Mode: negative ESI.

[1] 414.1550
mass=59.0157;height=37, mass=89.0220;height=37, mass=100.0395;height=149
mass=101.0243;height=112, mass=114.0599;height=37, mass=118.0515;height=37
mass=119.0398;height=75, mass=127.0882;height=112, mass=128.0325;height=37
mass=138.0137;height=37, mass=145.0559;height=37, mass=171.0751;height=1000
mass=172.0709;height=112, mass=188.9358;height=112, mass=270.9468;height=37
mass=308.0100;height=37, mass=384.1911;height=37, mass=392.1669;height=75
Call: Low-mass fragments fit 127.0882 C6H11N2O-, 101.0243 C4H5O3-, 100.0395 C4H6NO2-. It comes off at 6.1 min.

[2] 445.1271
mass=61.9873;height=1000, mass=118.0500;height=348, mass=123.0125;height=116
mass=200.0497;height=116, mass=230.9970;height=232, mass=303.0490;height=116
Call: Candidate ion formulas, none certain: C18H25N2O9S- (100% of fragment height). Low-mass fragments fit 118.0500 C4H8NO3-. The spectrum may be mixed. It comes off at 5.9 min.

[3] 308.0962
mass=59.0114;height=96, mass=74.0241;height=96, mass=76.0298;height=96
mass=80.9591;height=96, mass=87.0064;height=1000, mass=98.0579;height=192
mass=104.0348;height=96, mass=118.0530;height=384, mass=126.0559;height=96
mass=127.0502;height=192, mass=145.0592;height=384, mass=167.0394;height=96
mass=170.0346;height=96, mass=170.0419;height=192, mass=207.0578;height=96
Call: Ion formula C11H18NO9-; adduct and structure open. A better scan would help confirm this. Much of the strong signal is not assigned to this ion. It comes off at 6.1 min.

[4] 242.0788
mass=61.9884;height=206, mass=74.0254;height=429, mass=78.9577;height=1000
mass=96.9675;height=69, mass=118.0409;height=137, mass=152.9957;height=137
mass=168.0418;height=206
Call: Ion formula C7H17NO6P-; adduct and structure open. It comes off at 5.9 min.

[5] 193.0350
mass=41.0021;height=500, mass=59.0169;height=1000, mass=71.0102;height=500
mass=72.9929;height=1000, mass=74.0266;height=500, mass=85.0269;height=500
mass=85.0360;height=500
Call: Ion formula C6H9O7-; adduct and structure open. Much of the strong signal is not assigned to this ion. It comes off at 5.9 min.

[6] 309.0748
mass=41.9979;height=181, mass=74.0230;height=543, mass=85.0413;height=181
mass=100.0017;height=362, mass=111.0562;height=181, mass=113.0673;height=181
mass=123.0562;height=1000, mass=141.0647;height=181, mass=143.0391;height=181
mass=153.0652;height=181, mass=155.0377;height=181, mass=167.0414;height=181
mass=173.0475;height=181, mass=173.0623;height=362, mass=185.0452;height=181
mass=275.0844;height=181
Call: Low-mass fragments fit 111.0562 C5H7N2O-, 85.0413 C3H5N2O-. It comes off at 5.9 min.

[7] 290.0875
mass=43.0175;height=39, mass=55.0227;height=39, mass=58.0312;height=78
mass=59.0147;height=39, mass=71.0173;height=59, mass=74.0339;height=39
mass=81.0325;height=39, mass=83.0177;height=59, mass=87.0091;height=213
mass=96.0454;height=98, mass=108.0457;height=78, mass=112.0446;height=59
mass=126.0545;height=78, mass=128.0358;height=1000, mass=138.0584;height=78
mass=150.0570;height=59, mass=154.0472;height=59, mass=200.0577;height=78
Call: Ion C11H16NO8-, likely [M-H]- of C11H17NO8; structure open. A better scan would help confirm this. It comes off at 5.9 min.
Ranked candidates for C11H17NO8 [M-H]-: 5-N-Acetyl-2-deoxy-2,3-didehydro-neuraminic acid, CC(=O)NC1C(O)C=C(C(=O)O)OC1C(O)C(O)CO, p=0.30 | N-acetyl-2,7-anhydro-alpha-neuraminic acid, CC(=O)NC1C(O)CC2(C(=O)O)OC(C(O)CO)C1O2, p=0.09 | C=C(OC1C(O)C(CO)OC(O)C1NC(C)=O)C(=O)O, p=0.07 | CC(=O)NC1C=C(C(=O)O)OC(C(O)C(O)CO)C1O, p=0.06 | not listed, p=0.48
Peak assignments: 128.0358 C5H6NO3- | 108.0457 C6H6NO- | 96.0454 C5H6NO- | 87.0091 C3H3O3-

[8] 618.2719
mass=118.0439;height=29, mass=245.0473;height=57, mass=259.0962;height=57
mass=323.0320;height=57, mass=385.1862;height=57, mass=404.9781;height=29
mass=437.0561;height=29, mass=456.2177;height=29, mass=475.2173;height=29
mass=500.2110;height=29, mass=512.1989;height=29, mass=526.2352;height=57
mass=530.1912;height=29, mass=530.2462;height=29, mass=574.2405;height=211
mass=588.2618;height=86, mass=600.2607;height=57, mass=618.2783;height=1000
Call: Candidate ion formulas, none certain: C33H40ClF3N3O3- (88% of fragment height); C32H40F3N3O4P- (88% of fragment height). Precursor loses H2O to 600.2607, CH2O to 588.2618, C6H10O5 to 456.2177. It comes off at 5.8 min.

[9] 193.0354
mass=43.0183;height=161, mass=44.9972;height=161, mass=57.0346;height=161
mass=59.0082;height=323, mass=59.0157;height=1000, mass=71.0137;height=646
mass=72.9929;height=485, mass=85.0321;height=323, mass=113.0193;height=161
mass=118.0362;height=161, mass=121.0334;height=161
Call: Ion formula C6H9O7-; adduct and structure open. A better scan would help confirm this. Much of the strong signal is not assigned to this ion. It comes off at 6.0 min.

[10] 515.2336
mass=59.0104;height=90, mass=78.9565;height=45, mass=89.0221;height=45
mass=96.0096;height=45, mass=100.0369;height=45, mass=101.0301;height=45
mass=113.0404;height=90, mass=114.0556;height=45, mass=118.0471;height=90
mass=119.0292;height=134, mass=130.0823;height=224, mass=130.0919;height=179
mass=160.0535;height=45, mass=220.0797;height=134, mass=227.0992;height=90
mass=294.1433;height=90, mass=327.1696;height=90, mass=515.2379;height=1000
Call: Low-mass fragments fit 114.0556 C5H8NO2-, 113.0404 C9H5-, 96.0096 C4H2NO2-. The spectrum may be mixed. It comes off at 5.8 min.

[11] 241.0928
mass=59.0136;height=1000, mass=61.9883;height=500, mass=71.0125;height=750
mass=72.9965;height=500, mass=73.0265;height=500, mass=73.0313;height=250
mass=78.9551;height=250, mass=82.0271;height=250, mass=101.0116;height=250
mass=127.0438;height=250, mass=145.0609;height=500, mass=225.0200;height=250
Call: Best ion formula, uncertain: C8H17O8-. A better scan would help confirm this. Much of the strong signal is not assigned to this ion. The spectrum may be mixed. It comes off at 6.1 min.

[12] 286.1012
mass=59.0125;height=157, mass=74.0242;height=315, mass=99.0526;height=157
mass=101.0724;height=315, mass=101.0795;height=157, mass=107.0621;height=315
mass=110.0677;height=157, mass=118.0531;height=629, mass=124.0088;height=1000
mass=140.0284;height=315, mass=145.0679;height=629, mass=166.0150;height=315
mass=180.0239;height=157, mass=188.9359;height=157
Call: Candidate ion formulas, none certain: C15H16N3OS- (65% of fragment height). The first would be C15H17N3OS as [M-H]-. Assuming C15H16N3OS-: fragment formulas: 180.0239 C7H6N3OS-, 140.0284 C5H6N3S-, 107.0621 C6H7N2-, 101.0724 C4H9N2O-. The spectrum may be mixed. It comes off at 5.9 min.

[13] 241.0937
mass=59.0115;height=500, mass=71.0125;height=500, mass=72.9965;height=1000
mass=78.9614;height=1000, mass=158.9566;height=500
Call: Best ion formula, uncertain: C9H13N4O4-. Much of the strong signal is not assigned to this ion. It comes off at 6.0 min.

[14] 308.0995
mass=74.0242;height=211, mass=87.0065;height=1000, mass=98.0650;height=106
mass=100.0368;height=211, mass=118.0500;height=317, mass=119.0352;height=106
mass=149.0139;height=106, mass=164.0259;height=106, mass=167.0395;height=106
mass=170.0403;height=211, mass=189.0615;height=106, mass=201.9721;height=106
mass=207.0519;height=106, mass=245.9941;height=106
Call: Ion formula C11H18NO9-; adduct and structure open. Much of the strong signal is not assigned to this ion. It comes off at 6.0 min.

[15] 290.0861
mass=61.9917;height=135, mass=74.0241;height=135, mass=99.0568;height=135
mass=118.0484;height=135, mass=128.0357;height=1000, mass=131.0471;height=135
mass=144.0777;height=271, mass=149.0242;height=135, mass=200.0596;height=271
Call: Ion C11H16NO8-, likely [M-H]- of C11H17NO8; structure open. A better scan would help confirm this. It comes off at 5.8 min.
Peak assignments: 149.0242 C8H5O3- | 128.0357 C5H6NO3- | 74.0241 C2H4NO2-

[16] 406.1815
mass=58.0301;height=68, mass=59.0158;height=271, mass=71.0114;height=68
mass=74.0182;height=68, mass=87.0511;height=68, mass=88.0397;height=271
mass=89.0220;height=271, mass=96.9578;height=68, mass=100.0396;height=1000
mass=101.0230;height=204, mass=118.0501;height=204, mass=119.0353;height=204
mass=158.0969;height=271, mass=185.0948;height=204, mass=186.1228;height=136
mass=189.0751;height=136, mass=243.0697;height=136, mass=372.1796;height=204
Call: Ion C16H28N3O9-, likely [M-H]- of C16H29N3O9; structure open. A better scan would help confirm this. It comes off at 5.9 min.
Peak assignments: 185.0948 C11H11N3-• | 158.0969 C11H12N- | 119.0353 C4H7O4- | 118.0501 C4H8NO3- | 100.0396 C4H6NO2- | 88.0397 C3H6NO2- | 58.0301 C2H4NO-

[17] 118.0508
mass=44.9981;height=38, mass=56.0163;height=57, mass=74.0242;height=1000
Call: [M-H]- of C4H9NO3, probably threonine, CC(O)C(N)C(=O)O. It comes off at 5.8 min.
Ranked candidates for C4H9NO3 [M-H]-: threonine, CC(O)C(N)C(=O)O, p=0.73 | 1-amino-1,3-dihydroxybutan-2-one, CC(O)C(=O)C(N)O, p=0.05 | CC(O)C(O)C=NO (in silico), p=0.03 | not listed, p=0.19
Peak assignments: 74.0242 C2H4NO2- glycinate

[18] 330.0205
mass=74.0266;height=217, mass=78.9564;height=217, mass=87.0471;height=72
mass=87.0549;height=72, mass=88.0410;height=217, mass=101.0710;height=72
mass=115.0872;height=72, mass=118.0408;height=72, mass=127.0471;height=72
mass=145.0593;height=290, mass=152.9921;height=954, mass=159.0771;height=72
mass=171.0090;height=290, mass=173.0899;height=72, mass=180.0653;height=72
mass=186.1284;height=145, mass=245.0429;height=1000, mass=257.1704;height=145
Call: Low-mass fragments fit 115.0872 C5H11N2O-, 101.0710 C4H9N2O-, 88.0410 C3H6NO2-. The spectrum may be mixed. It comes off at 5.8 min.

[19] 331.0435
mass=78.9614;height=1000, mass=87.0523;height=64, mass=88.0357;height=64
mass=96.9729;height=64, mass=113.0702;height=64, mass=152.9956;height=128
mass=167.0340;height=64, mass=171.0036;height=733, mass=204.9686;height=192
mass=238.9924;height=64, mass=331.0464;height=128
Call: Best ion formula, uncertain: C9H16O11P-. A better scan would help confirm this. Much of the strong signal is not assigned to this ion. It comes off at 6.0 min.

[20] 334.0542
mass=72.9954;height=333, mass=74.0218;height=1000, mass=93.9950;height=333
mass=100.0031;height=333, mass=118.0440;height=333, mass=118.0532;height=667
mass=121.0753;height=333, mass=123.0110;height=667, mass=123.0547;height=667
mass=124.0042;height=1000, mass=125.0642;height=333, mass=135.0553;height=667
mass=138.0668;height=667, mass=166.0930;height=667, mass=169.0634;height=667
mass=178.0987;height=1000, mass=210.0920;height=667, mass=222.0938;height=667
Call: Best ion formula, uncertain: C9H13N5O7P-. A better scan would help confirm this. It comes off at 5.8 min.
Peak assignments: 178.0987 C9H12N3O- | 138.0668 C6H8N3O- | 135.0553 C7H7N2O- | 100.0031 C3H2NO3-

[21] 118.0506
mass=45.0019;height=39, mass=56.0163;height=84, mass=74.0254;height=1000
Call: [M-H]- of C4H9NO3, probably threonine, CC(O)C(N)C(=O)O. It comes off at 5.8 min.
Ranked candidates for C4H9NO3 [M-H]-: threonine, CC(O)C(N)C(=O)O, p=0.73 | 1-amino-1,3-dihydroxybutan-2-one, CC(O)C(=O)C(N)O, p=0.05 | CC(O)C(O)C=NO (in silico), p=0.03 | not listed, p=0.19
Peak assignments: 74.0254 C2H4NO2- glycinate

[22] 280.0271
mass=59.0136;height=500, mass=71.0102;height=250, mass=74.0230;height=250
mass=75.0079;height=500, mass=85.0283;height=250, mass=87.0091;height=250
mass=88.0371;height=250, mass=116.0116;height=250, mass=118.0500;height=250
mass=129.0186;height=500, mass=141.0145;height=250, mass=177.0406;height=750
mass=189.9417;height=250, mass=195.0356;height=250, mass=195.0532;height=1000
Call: Low-mass fragments fit 87.0091 C3H3O3-, 75.0079 C2H3O3-, 59.0136 C2H3O2-. It comes off at 6.0 min.

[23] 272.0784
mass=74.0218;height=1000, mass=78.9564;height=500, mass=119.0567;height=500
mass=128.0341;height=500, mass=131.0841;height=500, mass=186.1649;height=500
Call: Best ion formula, uncertain: C11H14NO7-. Another ion of the same compound would help confirm this. Much of the strong signal is not assigned to this ion. It comes off at 6.0 min.

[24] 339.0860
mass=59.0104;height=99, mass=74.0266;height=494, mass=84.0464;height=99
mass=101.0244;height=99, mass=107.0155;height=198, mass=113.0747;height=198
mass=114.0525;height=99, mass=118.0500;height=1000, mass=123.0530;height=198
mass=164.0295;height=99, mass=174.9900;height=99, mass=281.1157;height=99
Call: Low-mass fragments fit 118.0500 C4H8NO3-, 101.0244 C4H5O3-, 84.0464 C4H6NO-. It comes off at 6.0 min.

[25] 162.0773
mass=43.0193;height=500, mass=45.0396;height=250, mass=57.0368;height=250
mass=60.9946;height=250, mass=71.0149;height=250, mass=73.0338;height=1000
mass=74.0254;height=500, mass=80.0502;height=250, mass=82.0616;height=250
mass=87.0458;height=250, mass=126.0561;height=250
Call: Ion C6H12NO4-, likely [M-H]- of C6H13NO4; structure open. It comes off at 5.9 min.

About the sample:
Species: Homo sapiens
MS platform: ABI Sciex 6600 TripleTOF
Sample: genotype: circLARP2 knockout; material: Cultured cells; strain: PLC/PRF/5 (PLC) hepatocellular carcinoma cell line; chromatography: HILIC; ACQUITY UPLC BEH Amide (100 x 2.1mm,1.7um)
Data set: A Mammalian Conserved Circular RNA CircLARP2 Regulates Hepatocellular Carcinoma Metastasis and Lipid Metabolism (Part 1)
